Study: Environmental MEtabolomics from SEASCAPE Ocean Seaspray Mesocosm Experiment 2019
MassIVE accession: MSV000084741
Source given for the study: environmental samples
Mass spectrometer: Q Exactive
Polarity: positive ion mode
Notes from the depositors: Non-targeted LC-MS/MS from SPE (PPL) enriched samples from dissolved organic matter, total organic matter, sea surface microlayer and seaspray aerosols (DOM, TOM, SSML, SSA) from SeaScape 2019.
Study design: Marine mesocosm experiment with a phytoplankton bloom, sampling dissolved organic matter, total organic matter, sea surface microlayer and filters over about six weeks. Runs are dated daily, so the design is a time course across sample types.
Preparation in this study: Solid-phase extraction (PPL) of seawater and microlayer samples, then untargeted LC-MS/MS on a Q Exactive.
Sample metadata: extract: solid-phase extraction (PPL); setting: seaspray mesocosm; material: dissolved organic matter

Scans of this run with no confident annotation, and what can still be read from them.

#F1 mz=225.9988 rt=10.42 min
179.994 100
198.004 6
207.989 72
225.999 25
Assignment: [M+H]+ of C9H7NO2S2, probably 2-(1,3-benzothiazol-2-ylsulfanyl)acetic acid, O=C(O)CSc1nc2ccccc2s1. Likely class: Benzothiazoles.
Candidates for C9H7NO2S2 [M+H]+, with the chance of each: 0.79 2-(1,3-benzothiazol-2-ylsulfanyl)acetic acid, O=C(O)CSc1nc2ccccc2s1 | 0.21 something else
Peak assignments: m/z 179.994 C8H6NS2+ loss of CH2O2 | m/z 198.004 C8H8NOS2+ loss of CO | m/z 207.989 C9H6NOS2+ loss of H2O | m/z 225.999 C9H8NO2S2+ (precursor)

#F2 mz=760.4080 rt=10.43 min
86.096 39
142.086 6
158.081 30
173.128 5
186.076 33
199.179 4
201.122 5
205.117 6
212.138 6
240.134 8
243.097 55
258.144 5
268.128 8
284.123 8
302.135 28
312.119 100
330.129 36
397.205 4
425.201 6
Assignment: Ion formula probably C33H58N7O13+.
Peak assignments: m/z 86.096 C5H12N+ | m/z 142.086 C7H12NO2+ | m/z 158.081 C7H12NO3+ | m/z 173.128 C8H17N2O2+ | m/z 186.076 C8H12NO4+ | m/z 199.179 C11H23N2O+ | m/z 201.122 C9H17N2O3+ | m/z 205.117 C8H17N2O4+ | m/z 240.134 C11H18N3O3+ | m/z 258.144 C11H20N3O4+ | m/z 268.128 C12H18N3O4+ | m/z 284.123 C12H18N3O5+ | m/z 425.201 C18H33O11+

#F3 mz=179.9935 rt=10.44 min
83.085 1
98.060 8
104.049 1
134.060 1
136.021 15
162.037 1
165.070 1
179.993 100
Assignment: Ion formula probably C8H6NS2+. Possibly formed in the source.
Peak assignments: m/z 104.049 C7H6N+ loss of CS2 | m/z 136.021 C7H6NS+ loss of CS | m/z 179.993 C8H6NS2+ (precursor)

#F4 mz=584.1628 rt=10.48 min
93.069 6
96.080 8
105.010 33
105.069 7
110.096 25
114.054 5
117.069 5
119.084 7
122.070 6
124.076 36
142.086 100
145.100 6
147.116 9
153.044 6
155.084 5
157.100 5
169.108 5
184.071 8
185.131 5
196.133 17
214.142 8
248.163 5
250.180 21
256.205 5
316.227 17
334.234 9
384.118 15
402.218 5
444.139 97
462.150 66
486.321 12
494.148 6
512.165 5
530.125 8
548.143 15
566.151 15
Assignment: Neutral losses: H2O to 566.151, 2 H2O to 548.143. Small ions: 169.108 C7H13N4O+, 142.086 C7H12NO2+, 124.076 C7H10NO+, 110.096 C7H12N+.

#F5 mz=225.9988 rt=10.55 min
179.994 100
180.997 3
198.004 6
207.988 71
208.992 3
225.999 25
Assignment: [M+H]+ of C9H7NO2S2, probably 2-(1,3-benzothiazol-2-ylsulfanyl)acetic acid, O=C(O)CSc1nc2ccccc2s1. Likely class: Benzothiazoles.
Candidates for C9H7NO2S2 [M+H]+, with the chance of each: 0.79 2-(1,3-benzothiazol-2-ylsulfanyl)acetic acid, O=C(O)CSc1nc2ccccc2s1 | 0.21 something else
Peak assignments: m/z 179.994 C8H6NS2+ loss of CH2O2 | m/z 198.004 C8H8NOS2+ loss of CO | m/z 207.988 C9H6NOS2+ loss of H2O | m/z 225.999 C9H8NO2S2+ (precursor)

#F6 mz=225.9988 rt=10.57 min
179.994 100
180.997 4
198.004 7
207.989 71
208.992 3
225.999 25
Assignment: [M+H]+ of C9H7NO2S2, probably 2-(1,3-benzothiazol-2-ylsulfanyl)acetic acid, O=C(O)CSc1nc2ccccc2s1. Likely class: Benzothiazoles.
Candidates for C9H7NO2S2 [M+H]+, with the chance of each: 0.79 2-(1,3-benzothiazol-2-ylsulfanyl)acetic acid, O=C(O)CSc1nc2ccccc2s1 | 0.21 something else
Peak assignments: m/z 179.994 C8H6NS2+ loss of CH2O2 | m/z 198.004 C8H8NOS2+ loss of CO | m/z 207.989 C9H6NOS2+ loss of H2O | m/z 225.999 C9H8NO2S2+ (precursor)

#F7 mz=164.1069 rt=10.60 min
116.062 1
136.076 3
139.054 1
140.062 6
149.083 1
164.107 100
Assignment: Ion formula probably C10H14NO+.

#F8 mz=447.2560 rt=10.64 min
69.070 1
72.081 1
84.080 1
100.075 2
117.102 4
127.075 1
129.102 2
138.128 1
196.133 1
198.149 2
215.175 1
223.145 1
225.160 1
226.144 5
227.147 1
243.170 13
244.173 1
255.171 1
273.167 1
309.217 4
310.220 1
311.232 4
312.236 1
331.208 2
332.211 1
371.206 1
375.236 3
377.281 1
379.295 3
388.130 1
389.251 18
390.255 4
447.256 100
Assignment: Small ions: 138.128 C9H16N+, 129.102 C6H13N2O+, 127.075 C7H11O2+, 117.102 C5H13N2O+, 100.075 C5H10NO+, 84.080 C5H10N+, 72.081 C4H10N+. Tentative formulas, best first: C18H35N6O7+, score 0.12.

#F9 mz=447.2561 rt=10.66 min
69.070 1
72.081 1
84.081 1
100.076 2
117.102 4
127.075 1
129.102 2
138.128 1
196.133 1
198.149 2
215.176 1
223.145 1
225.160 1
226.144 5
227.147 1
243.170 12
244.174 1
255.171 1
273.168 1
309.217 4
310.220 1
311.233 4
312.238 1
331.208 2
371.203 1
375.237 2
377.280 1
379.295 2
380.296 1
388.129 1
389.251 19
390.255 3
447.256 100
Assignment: Ion C20H40NaO9+, likely [M+Na]+ of C20H40O9; structure open.

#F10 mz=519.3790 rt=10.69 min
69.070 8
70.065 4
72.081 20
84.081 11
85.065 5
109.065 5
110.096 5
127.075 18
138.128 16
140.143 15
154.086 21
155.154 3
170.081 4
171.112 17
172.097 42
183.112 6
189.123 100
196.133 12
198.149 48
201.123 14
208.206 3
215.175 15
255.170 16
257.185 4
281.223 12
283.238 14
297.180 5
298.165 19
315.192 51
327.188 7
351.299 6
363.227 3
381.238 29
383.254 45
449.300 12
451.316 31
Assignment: Ion C30H51N2O5+, likely [M+H]+ of C30H50N2O5; structure open.
Peak assignments: m/z 69.070 C5H9+ | m/z 70.065 C4H8N+ | m/z 72.081 C4H10N+ | m/z 84.081 C5H10N+ | m/z 85.065 C5H9O+ | m/z 109.065 C7H9O+ | m/z 110.096 C7H12N+ | m/z 127.075 C7H11O2+ | m/z 138.128 C9H16N+ | m/z 140.143 C9H18N+ | m/z 154.086 C8H12NO2+ | m/z 171.112 C8H15N2O2+ | m/z 172.097 C8H14NO3+ | m/z 183.112 C9H15N2O2+ | m/z 189.123 C8H17N2O3+ | m/z 196.133 C11H18NO2+ | m/z 198.149 C11H20NO2+ | m/z 201.123 C9H17N2O3+ | m/z 215.175 C11H23N2O2+ | m/z 255.170 C13H23N2O3+ | m/z 281.223 C16H29N2O2+ | m/z 283.238 C16H31N2O2+ | m/z 297.180 C15H25N2O4+ | m/z 298.165 C15H24NO5+ | m/z 315.192 C15H27N2O5+ | m/z 351.299 C21H39N2O2+ | m/z 381.238 C20H33N2O5+ | m/z 383.254 C20H35N2O5+ | m/z 449.300 C25H41N2O5+ loss of C5H10 | m/z 451.316 C25H43N2O5+ loss of C5H8

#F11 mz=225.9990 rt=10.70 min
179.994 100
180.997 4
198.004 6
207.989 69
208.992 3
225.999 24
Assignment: [M+H]+ of C9H7NO2S2, probably 2-(1,3-benzothiazol-2-ylsulfanyl)acetic acid, O=C(O)CSc1nc2ccccc2s1. Likely class: Benzothiazoles.
Candidates for C9H7NO2S2 [M+H]+, with the chance of each: 0.79 2-(1,3-benzothiazol-2-ylsulfanyl)acetic acid, O=C(O)CSc1nc2ccccc2s1 | 0.21 something else
Peak assignments: m/z 179.994 C8H6NS2+ loss of CH2O2 | m/z 198.004 C8H8NOS2+ loss of CO | m/z 207.989 C9H6NOS2+ loss of H2O | m/z 225.999 C9H8NO2S2+ (precursor)

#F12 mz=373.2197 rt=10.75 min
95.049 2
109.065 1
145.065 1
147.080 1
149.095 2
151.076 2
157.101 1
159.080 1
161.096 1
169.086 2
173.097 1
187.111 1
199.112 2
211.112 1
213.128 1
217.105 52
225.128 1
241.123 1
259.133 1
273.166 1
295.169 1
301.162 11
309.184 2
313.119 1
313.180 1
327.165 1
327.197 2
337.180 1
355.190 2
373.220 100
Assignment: Tentative formulas, best first: C17H34NaO7+, score 0.18.

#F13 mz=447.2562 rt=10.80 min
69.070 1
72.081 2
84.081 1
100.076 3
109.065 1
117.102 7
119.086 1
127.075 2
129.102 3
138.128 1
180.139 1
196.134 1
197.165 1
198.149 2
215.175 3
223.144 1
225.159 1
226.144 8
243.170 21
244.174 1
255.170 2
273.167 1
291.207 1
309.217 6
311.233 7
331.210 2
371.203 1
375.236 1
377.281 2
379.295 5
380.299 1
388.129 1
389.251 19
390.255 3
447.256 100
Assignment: Small ions: 138.128 C9H16N+, 129.102 C6H13N2O+, 127.075 C7H11O2+, 117.102 C5H13N2O+, 100.076 C5H10NO+, 84.081 C5H10N+, 72.081 C4H10N+, 69.070 C5H9+. Tentative formulas, best first: C18H35N6O7+, score 0.13.

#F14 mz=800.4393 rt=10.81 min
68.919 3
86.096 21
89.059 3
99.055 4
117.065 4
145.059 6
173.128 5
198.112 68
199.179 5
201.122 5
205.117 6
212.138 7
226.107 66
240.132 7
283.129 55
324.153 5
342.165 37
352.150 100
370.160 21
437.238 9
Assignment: Small ions: 173.128 C8H17N2O2+, 86.096 C5H12N+. Commonly read as 86.096 (leucine or isoleucine immonium), though other structures fit.

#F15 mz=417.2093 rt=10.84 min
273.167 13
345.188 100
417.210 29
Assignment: Ion C18H34NaO9+, likely [M+Na]+ of C18H34O9; structure open.
Candidates for C18H34O9 [M+Na]+, with the chance of each: 0.18 C=CCOCCOCCOCCOCCOCCOCCOCCC(=O)O | 0.82 something else
Peak assignments: m/z 273.167 C12H26NaO5+ | m/z 345.188 C15H30NaO7+ loss of C3H4O2 | m/z 417.210 C18H34NaO9+ (precursor)

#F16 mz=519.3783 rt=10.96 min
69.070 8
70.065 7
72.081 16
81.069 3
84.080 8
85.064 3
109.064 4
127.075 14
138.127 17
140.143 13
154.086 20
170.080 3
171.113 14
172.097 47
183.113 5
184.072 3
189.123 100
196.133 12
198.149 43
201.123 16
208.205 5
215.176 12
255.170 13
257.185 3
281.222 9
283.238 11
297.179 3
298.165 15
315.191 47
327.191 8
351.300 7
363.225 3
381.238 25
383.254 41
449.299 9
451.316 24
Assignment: Ion C30H51N2O5+, likely [M+H]+ of C30H50N2O5; structure open.
Peak assignments: m/z 69.070 C5H9+ | m/z 70.065 C4H8N+ | m/z 72.081 C4H10N+ | m/z 84.080 C5H10N+ | m/z 127.075 C7H11O2+ | m/z 138.127 C9H16N+ | m/z 140.143 C9H18N+ | m/z 154.086 C8H12NO2+ | m/z 171.113 C8H15N2O2+ | m/z 172.097 C8H14NO3+ | m/z 183.113 C9H15N2O2+ | m/z 189.123 C8H17N2O3+ | m/z 196.133 C11H18NO2+ | m/z 198.149 C11H20NO2+ | m/z 201.123 C9H17N2O3+ | m/z 208.205 C14H26N+ | m/z 215.176 C11H23N2O2+ | m/z 255.170 C13H23N2O3+ | m/z 281.222 C16H29N2O2+ | m/z 283.238 C16H31N2O2+ | m/z 298.165 C15H24NO5+ | m/z 315.191 C15H27N2O5+ | m/z 327.191 C16H27N2O5+ | m/z 351.300 C21H39N2O2+ | m/z 381.238 C20H33N2O5+ | m/z 383.254 C20H35N2O5+ | m/z 449.299 C25H41N2O5+ loss of C5H10 | m/z 451.316 C25H43N2O5+ loss of C5H8
